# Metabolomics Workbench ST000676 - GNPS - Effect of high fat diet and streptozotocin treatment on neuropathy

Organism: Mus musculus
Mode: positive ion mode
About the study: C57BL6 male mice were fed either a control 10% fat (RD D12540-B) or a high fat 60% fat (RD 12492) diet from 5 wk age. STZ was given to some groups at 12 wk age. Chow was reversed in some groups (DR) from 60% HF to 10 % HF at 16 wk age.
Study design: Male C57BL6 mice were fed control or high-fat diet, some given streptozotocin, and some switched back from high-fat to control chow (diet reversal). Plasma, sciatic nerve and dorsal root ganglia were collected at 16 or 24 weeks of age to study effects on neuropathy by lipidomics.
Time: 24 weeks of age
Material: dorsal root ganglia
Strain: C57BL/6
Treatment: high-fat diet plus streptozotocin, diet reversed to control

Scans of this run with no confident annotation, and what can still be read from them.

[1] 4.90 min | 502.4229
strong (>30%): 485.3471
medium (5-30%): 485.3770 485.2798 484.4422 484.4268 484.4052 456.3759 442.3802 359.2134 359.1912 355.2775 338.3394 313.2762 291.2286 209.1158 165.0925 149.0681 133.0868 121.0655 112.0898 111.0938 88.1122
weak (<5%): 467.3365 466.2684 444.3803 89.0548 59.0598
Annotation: Best ion formula, uncertain: C32H56NO3+. A better scan would help confirm this.

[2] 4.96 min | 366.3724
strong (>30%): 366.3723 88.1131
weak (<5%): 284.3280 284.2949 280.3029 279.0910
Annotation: Tentatively N-pentylnonadec-9-enamide, CCCCCCCCCC=CCCCCCCCC(=O)NCCCCC or a related isomer (C24H47NO, [M+H]+). A better scan would help confirm this.
Possible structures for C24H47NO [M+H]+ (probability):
N-pentylnonadec-9-enamide, CCCCCCCCCC=CCCCCCCCC(=O)NCCCCC, p=14%
something else, p=86%

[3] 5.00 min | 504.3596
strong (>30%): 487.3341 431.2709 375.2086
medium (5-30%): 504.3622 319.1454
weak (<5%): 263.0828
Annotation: Precursor loses NH3 to 487.3341. Best ion formula, uncertain: C30H51NO3P+. Another ion of the same compound would help confirm this.

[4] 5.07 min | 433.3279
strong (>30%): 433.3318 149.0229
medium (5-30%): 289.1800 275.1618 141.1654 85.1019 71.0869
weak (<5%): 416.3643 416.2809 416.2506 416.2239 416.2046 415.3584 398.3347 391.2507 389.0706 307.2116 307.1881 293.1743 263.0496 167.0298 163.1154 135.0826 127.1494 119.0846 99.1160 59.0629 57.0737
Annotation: C27H45O4+; most likely C27H44O4 as [M+H]+. No structure assigned. Class: Benzene and substituted derivatives. A better scan would help confirm this.

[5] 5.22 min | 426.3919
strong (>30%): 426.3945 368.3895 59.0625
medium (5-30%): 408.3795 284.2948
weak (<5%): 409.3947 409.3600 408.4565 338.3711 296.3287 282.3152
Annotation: Main product ions: 368.3895 C24H50NO+, 284.2948 C18H38NO+. Best ion formula, uncertain: C26H52NO3+.

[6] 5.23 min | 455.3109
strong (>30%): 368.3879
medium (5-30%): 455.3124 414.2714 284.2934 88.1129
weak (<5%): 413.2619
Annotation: Ion formula C27H44NaO4+; adduct and structure open. Another ion of the same compound would help confirm this. Some main peaks are unassigned, so the spectrum may be mixed.

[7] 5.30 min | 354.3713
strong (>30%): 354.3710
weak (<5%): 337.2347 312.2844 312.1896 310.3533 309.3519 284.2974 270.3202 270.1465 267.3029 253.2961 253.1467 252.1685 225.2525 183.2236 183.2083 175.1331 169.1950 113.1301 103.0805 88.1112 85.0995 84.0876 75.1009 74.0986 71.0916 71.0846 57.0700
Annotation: Ion formula C23H48NO+; adduct and structure open. A better scan would help confirm this.

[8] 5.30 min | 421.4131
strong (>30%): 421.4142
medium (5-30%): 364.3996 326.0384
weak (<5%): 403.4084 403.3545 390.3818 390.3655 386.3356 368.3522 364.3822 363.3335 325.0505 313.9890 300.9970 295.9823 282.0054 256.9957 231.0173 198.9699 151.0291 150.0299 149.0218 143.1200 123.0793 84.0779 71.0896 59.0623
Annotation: Best ion formula, uncertain: C27H53N2O+. A better scan would help confirm this.

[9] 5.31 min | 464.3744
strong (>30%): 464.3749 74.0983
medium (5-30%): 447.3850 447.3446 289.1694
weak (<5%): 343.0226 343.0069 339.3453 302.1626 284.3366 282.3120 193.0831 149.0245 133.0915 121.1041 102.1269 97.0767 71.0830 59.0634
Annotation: Best ion formula, uncertain: C28H50NO4+. A better scan would help confirm this.

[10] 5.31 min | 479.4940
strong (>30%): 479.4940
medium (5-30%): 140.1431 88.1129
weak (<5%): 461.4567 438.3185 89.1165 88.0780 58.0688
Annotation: Peaks explained: 140.1431 C9H18N+, 88.1129 C5H14N+. Best ion formula, uncertain: C31H63N2O+.

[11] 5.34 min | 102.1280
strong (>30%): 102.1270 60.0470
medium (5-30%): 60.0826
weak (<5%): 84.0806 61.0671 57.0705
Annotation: Best ion formula, uncertain: C6H16N+.

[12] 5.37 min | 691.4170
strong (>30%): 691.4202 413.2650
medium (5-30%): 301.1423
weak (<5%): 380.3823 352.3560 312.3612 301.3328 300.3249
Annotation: Best ion formula, uncertain: C40H60NaO8+. A better scan would help confirm this.

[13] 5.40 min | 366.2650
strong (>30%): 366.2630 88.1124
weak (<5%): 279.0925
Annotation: Best ion formula, uncertain: C21H36NO4+.

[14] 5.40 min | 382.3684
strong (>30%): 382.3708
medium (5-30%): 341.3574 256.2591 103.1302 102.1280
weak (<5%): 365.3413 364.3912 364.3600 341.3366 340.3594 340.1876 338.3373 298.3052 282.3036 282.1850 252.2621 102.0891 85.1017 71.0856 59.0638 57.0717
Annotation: Precursor loses NH3 to 365.3413. Main product ions: 365.3413 C24H45O2+, 102.1280 C6H16N+, 85.1017 C6H13+, 71.0856 C5H11+. Best ion formula, uncertain: C24H48NO2+.

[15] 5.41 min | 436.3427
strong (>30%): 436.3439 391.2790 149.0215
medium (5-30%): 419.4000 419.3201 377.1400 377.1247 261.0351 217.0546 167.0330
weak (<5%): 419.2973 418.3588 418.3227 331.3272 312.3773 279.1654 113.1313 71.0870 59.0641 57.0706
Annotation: Ion formula C26H46NO4+; adduct and structure open. A better scan would help confirm this.

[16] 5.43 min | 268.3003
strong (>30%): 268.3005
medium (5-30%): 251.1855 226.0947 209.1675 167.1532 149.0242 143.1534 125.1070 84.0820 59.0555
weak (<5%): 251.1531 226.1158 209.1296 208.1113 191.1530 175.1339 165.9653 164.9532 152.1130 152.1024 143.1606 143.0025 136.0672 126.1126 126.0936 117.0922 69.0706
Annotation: No formula scored well. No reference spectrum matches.

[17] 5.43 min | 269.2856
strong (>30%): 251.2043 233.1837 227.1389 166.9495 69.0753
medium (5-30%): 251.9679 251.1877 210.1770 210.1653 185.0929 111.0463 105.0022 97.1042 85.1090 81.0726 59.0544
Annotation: Best ion formula, uncertain: C18H37O+. A better scan would help confirm this.

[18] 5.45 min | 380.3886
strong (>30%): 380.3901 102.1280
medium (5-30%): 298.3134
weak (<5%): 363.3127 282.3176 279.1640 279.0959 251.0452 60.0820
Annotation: Small ions: 102.1280 C6H16N+. Candidate ion formulas, none certain: C25H50NO+, score 0.16. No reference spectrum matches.

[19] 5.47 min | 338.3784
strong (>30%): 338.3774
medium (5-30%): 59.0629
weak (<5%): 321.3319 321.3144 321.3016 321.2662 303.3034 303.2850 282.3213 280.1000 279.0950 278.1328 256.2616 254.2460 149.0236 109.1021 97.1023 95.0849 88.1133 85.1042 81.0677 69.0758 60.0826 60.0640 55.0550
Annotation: Small ions: 109.1021 C8H13+, 95.0849 C7H11+. No formula scored well. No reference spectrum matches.
